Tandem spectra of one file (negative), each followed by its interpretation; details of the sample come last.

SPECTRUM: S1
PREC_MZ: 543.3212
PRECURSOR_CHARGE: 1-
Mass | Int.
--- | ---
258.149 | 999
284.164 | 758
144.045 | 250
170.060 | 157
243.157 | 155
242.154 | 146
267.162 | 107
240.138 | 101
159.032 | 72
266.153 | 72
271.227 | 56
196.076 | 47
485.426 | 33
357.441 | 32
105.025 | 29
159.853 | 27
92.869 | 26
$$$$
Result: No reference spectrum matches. Formula candidates: C27H48N2O7P- (score 0.14, explains 86%); C34H43N2O4- (score 0.14, explains 86%). Retention time: 116 s. Collision energy 35.

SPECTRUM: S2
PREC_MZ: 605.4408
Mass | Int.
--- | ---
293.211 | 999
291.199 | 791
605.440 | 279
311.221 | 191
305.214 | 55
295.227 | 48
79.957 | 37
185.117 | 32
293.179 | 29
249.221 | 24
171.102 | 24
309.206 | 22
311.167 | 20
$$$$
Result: Ion formula probably C36H61O7-. Retention time: 116 s. Collision energy 35.
Peaks:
  293.211 C18H29O3-
  295.227 C18H31O3-
  311.221 C18H31O4-
  605.440 C36H61O7- (precursor)

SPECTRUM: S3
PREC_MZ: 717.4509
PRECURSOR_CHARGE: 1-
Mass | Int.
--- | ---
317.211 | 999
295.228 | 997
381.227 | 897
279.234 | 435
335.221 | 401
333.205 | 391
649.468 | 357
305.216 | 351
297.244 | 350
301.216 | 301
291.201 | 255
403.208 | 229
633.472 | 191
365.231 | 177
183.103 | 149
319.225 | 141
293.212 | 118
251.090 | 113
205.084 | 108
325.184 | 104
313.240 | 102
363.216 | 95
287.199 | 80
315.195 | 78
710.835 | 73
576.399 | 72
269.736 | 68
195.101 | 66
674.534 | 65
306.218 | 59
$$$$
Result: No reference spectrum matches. Formula candidates: C36H65N2O12- (score 0.09, explains 100%). Retention time: 116 s. Collision energy 35.

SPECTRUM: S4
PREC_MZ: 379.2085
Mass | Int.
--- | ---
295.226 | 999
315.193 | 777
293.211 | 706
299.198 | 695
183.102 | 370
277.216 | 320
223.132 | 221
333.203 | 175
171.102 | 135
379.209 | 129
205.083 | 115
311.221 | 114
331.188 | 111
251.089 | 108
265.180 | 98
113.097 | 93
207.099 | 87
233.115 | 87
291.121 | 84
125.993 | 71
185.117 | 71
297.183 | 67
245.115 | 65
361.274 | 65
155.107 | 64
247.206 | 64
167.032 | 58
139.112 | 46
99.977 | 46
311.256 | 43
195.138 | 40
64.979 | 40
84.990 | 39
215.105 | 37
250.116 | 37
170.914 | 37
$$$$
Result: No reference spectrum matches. Formula: undetermined. Precursor loses CH2O2 to 333.203, CH2O2 + H2O to 315.193. Retention time: 118 s. Collision energy 35.

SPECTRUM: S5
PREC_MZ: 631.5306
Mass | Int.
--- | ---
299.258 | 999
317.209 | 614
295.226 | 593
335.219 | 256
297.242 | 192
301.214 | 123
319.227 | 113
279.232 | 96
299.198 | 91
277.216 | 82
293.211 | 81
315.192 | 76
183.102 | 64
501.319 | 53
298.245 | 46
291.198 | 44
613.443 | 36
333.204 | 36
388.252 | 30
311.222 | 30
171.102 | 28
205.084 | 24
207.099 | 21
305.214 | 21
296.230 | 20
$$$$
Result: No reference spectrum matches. Formula candidates: C40H71O5- (score 0.75, explains 86%). If C40H71O5-: main product ions: 335.219 C20H31O4-, 319.227 C20H31O3-, 317.209 C20H29O3-, 315.192 C20H27O3-, 301.214 C20H29O2-, 299.258 C18H35O3-, 299.198 C20H27O2-, 297.242 C18H33O3-, 295.226 C18H31O3-, 293.211 C18H29O3-, 279.232 C18H31O2-, 277.216 C18H29O2-, 183.102 C10H15O3-. The spectrum may be mixed. Retention time: 119 s. Collision energy 35.

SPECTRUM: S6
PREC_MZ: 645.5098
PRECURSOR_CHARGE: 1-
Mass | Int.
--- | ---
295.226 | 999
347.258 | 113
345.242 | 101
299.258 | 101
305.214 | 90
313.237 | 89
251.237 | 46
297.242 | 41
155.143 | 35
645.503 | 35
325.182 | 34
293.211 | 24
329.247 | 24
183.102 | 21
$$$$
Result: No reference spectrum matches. Formula candidates: C40H69O6- (score 0.85, explains 94%). The first would be C40H70O6 as [M-H]-. If C40H69O6-: fragments: 347.258 C22H35O3-, 345.242 C22H33O3-, 313.237 C18H33O4-, 299.258 C18H35O3-, 297.242 C18H33O3-, 295.226 C18H31O3-, 251.237 C17H31O-. Retention time: 119 s. Collision energy 35.

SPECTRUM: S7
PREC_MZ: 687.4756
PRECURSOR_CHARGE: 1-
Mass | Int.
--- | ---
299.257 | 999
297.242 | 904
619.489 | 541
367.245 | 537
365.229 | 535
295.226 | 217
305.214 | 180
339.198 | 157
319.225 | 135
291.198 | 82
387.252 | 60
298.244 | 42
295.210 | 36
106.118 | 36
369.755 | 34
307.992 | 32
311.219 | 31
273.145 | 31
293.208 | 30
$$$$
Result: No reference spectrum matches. Formula candidates: C41H68O6P- (score 0.64, explains 93%). The first would be C41H69O6P as [M-H]-. If C41H68O6P-: main product ions: 339.198 C22H27O3-, 319.225 C20H31O3-, 305.214 C19H29O3-, 299.257 C18H35O3-, 297.242 C18H33O3-, 295.226 C18H31O3-, 291.198 C18H27O3-. Retention time: 120 s. Collision energy 35.

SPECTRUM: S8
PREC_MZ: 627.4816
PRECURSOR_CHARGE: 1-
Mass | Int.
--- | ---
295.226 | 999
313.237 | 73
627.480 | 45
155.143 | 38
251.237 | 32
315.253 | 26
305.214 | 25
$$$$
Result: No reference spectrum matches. Formula candidates: C36H67O8- (score 0.88, explains 93%); C37H63N4O4- (score 0.08, explains 100%). The first would be C36H68O8 as [M-H]-. If C36H67O8-: main product ions: 313.237 C18H33O4-, 295.226 C18H31O3-. Retention time: 121 s. Collision energy 35.

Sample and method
Species: Homo sapiens
Instrument: Obitrap ID-X Tribrid
This injection: time: 872 days post-mortem; material: tibial bone; decomposition stage: Skeletonised; method: HILIC, negative ESI, metabolomics; clinical group: deceased body donor
Study: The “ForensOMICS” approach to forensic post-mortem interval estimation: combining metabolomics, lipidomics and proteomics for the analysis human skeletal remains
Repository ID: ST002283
